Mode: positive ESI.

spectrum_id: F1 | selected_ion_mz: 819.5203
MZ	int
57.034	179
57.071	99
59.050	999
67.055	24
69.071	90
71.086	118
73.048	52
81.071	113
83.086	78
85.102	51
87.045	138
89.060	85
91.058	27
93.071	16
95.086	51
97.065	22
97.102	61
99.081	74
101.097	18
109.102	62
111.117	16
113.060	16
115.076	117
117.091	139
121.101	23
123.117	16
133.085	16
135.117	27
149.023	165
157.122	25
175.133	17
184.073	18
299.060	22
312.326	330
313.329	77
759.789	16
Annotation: Fragments with one fitting formula: 117.091 C6H13O2+, 115.076 C6H11O2+, 109.102 C8H13+, 99.081 C6H11O+, 97.102 C7H13+, 95.086 C7H11+, 89.060 C4H9O2+, 87.045 C4H7O2+, 85.102 C6H13+, 83.086 C6H11+, 81.071 C6H9+, 71.086 C5H11+, 69.071 C5H9+, 59.050 C3H7O+, 57.034 C3H5O+. Formula: undetermined. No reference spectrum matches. RT 45.4 min.

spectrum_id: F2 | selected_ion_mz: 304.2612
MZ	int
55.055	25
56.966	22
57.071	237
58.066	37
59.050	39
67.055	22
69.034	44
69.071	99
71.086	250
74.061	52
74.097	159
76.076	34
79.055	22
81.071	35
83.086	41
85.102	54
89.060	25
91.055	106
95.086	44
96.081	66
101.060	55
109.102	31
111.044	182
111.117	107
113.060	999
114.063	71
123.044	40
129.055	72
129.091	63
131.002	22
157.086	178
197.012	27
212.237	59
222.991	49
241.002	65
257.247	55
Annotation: Fragments with one fitting formula: 129.091 C7H13O2+, 111.117 C8H15+, 101.060 C5H9O2+, 96.081 C6H10N+, 91.055 C7H7+, 85.102 C6H13+, 74.097 C4H12N+, 74.061 C3H8NO+, 71.086 C5H11+, 69.071 C5H9+, 57.071 C4H9+. Formula: undetermined. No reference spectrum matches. RT 45.4 min.

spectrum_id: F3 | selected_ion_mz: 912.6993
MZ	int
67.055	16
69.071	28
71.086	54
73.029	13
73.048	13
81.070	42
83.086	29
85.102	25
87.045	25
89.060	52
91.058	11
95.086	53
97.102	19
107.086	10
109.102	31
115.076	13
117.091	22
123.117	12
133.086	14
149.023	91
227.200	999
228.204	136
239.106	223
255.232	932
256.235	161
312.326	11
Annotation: Fragments with one fitting formula: 95.086 C7H11+, 89.060 C4H9O2+, 71.086 C5H11+. Formula: undetermined. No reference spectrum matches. RT 45.4 min.

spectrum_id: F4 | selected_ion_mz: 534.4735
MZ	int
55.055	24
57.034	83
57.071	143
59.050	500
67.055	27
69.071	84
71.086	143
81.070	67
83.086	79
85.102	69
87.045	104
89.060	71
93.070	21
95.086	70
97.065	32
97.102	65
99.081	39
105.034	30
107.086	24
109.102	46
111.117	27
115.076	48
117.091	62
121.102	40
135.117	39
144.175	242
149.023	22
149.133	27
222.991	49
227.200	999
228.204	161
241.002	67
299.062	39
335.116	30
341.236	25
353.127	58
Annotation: Fragments with one fitting formula: 144.175 C9H22N+, 117.091 C6H13O2+, 97.102 C7H13+, 95.086 C7H11+, 89.060 C4H9O2+, 87.045 C4H7O2+, 85.102 C6H13+, 83.086 C6H11+, 81.070 C6H9+, 71.086 C5H11+, 69.071 C5H9+, 59.050 C3H7O+, 57.071 C4H9+, 57.034 C3H5O+. Formula: undetermined. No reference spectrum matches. RT 45.4 min.

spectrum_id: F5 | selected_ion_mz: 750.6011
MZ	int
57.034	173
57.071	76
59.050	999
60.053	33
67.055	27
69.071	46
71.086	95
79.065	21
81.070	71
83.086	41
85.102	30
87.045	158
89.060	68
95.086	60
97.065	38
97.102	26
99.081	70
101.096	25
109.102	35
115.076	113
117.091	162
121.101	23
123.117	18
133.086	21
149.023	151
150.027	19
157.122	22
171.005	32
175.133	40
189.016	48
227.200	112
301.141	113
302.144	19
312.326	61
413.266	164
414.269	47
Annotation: Fragments with one fitting formula: 117.091 C6H13O2+, 115.076 C6H11O2+, 99.081 C6H11O+, 95.086 C7H11+, 89.060 C4H9O2+, 87.045 C4H7O2+, 81.070 C6H9+, 71.086 C5H11+, 59.050 C3H7O+, 57.071 C4H9+, 57.034 C3H5O+. Formula: undetermined. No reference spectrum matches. RT 45.4 min.

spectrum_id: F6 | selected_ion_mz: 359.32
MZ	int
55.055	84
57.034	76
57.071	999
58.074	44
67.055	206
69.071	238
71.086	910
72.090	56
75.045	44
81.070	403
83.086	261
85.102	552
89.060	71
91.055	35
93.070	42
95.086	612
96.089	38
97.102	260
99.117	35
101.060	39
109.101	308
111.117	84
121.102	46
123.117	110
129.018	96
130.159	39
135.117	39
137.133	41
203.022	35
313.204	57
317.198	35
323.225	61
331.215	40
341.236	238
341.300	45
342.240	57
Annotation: Fragments with one fitting formula: 123.117 C9H15+, 111.117 C8H15+, 109.101 C8H13+, 97.102 C7H13+, 95.086 C7H11+, 89.060 C4H9O2+, 85.102 C6H13+, 83.086 C6H11+, 81.070 C6H9+, 71.086 C5H11+, 69.071 C5H9+, 67.055 C5H7+, 57.071 C4H9+, 55.055 C4H7+. Formula: undetermined. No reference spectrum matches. RT 45.4 min.

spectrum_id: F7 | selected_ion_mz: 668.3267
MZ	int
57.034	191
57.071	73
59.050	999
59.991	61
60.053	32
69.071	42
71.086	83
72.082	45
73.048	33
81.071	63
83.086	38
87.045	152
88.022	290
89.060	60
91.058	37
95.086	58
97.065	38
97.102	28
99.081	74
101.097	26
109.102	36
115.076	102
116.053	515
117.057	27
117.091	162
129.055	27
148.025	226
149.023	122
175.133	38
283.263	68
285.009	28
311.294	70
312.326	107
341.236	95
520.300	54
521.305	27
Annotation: Fragments with one fitting formula: 117.091 C6H13O2+, 115.076 C6H11O2+, 99.081 C6H11O+, 95.086 C7H11+, 89.060 C4H9O2+, 87.045 C4H7O2+, 81.071 C6H9+, 71.086 C5H11+, 59.050 C3H7O+, 57.071 C4H9+. Formula: undetermined. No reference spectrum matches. RT 45.4 min.

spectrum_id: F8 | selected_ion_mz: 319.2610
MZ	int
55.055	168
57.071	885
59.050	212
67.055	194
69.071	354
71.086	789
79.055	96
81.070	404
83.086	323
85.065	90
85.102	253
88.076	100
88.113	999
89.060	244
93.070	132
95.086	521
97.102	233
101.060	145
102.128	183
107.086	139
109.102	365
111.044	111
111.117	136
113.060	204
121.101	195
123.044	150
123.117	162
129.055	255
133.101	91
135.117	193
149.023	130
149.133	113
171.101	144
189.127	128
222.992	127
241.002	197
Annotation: Fragments with one fitting formula: 123.117 C9H15+, 113.060 C6H9O2+, 111.117 C8H15+, 111.044 C6H7O2+, 109.102 C8H13+, 107.086 C8H11+, 102.128 C6H16N+, 101.060 C5H9O2+, 97.102 C7H13+, 95.086 C7H11+, 93.070 C7H9+, 89.060 C4H9O2+, 88.113 C5H14N+, 88.076 C4H10NO+, 85.102 C6H13+, 85.065 C5H9O+, 83.086 C6H11+, 81.070 C6H9+, 79.055 C6H7+, 71.086 C5H11+, 69.071 C5H9+, 67.055 C5H7+, 59.050 C3H7O+, 57.071 C4H9+. Formula: undetermined. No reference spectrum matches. RT 45.4 min.

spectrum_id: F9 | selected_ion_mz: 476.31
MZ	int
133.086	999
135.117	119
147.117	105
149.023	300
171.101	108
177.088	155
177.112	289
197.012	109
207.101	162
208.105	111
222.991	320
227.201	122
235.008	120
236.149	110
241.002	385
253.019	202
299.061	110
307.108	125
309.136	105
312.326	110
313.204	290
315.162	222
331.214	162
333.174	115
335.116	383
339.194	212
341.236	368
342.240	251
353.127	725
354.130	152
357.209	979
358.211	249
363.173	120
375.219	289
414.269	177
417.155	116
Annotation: Fragments with one fitting formula: 147.117 C11H15+, 135.117 C10H15+. Formula: undetermined. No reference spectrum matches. RT 45.4 min.

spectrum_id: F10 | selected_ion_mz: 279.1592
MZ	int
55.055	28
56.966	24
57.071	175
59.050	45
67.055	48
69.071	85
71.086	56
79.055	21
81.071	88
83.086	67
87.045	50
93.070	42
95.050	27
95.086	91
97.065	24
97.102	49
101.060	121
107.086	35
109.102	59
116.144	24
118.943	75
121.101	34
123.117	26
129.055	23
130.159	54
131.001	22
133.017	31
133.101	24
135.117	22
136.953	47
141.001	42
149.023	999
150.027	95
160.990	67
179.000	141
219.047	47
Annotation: Fragments with one fitting formula: 130.159 C8H20N+, 109.102 C8H13+, 101.060 C5H9O2+, 95.086 C7H11+, 87.045 C4H7O2+, 83.086 C6H11+, 81.071 C6H9+, 71.086 C5H11+, 69.071 C5H9+, 57.071 C4H9+. Formula: undetermined. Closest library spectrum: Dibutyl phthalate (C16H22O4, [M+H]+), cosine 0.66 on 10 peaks; too weak to name it. RT 45.5 min.

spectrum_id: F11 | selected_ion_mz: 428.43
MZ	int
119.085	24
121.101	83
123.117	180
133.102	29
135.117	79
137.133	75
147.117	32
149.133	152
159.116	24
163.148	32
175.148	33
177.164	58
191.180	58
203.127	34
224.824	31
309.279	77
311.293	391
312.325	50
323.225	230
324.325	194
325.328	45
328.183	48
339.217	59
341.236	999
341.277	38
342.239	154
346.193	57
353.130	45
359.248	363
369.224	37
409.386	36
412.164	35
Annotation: Fragments with one fitting formula: 149.133 C11H17+, 137.133 C10H17+, 135.117 C10H15+, 123.117 C9H15+, 121.101 C9H13+. Formula: undetermined. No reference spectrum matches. RT 45.5 min.

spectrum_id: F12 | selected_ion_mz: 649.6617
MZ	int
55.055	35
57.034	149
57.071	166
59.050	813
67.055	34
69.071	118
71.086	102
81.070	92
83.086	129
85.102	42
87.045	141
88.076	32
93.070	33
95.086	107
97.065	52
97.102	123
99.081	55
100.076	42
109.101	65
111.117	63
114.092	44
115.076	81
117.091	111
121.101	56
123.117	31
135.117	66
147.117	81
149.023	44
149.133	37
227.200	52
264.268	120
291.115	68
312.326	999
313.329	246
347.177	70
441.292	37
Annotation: Fragments with one fitting formula: 135.117 C10H15+, 121.101 C9H13+, 117.091 C6H13O2+, 115.076 C6H11O2+, 111.117 C8H15+, 109.101 C8H13+, 99.081 C6H11O+, 97.102 C7H13+, 97.065 C6H9O+, 95.086 C7H11+, 87.045 C4H7O2+, 83.086 C6H11+, 81.070 C6H9+, 71.086 C5H11+, 69.071 C5H9+, 59.050 C3H7O+, 57.071 C4H9+, 57.034 C3H5O+. Formula: undetermined. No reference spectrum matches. RT 45.5 min.

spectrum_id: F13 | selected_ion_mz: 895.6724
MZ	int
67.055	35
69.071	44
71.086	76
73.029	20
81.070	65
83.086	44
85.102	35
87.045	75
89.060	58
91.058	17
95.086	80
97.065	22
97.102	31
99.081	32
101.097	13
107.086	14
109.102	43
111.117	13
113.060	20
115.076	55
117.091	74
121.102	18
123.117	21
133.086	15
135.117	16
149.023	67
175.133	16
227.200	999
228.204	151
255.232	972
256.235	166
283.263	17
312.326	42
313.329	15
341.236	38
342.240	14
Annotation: Fragments with one fitting formula: 117.091 C6H13O2+, 115.076 C6H11O2+, 95.086 C7H11+, 89.060 C4H9O2+, 87.045 C4H7O2+, 81.070 C6H9+, 71.086 C5H11+. Formula: undetermined. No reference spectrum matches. RT 45.5 min.

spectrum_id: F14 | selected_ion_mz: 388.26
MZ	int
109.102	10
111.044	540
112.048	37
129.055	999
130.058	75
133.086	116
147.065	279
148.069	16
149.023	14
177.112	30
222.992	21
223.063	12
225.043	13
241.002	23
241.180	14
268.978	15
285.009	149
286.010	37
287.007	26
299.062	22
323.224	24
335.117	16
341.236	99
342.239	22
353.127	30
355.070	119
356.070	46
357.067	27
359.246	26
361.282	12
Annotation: Fragments with one fitting formula: 129.055 C6H9O3+, 111.044 C6H7O2+. Formula: undetermined. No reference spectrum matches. RT 45.5 min.

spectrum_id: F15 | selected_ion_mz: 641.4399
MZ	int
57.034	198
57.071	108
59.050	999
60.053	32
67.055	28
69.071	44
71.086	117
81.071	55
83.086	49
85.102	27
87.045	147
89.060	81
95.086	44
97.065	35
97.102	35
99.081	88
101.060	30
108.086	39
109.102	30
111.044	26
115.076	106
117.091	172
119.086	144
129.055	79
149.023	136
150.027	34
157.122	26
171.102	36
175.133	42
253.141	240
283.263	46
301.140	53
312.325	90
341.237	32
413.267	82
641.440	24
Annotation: Fragments with one fitting formula: 119.086 C9H11+, 117.091 C6H13O2+, 115.076 C6H11O2+, 99.081 C6H11O+, 89.060 C4H9O2+, 87.045 C4H7O2+, 81.071 C6H9+, 71.086 C5H11+, 59.050 C3H7O+, 57.071 C4H9+, 57.034 C3H5O+. Formula: undetermined. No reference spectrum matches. RT 45.5 min.

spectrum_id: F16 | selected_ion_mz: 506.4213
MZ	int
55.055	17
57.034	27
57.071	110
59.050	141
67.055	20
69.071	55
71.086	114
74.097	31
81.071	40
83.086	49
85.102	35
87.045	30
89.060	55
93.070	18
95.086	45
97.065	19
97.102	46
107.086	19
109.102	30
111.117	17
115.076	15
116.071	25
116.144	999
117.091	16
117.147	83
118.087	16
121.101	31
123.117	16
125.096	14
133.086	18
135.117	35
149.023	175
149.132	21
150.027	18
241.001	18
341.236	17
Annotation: Fragments with one fitting formula: 116.144 C7H18N+, 89.060 C4H9O2+, 71.086 C5H11+, 69.071 C5H9+, 59.050 C3H7O+, 57.071 C4H9+. Formula: undetermined. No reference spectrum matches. RT 45.5 min.

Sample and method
Organism: Theonella swinhoei
Mass spectrometer: Q Exactive
Preparation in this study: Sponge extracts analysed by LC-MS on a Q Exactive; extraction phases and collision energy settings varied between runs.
Title: Theonella swinhoei (white chemotype)
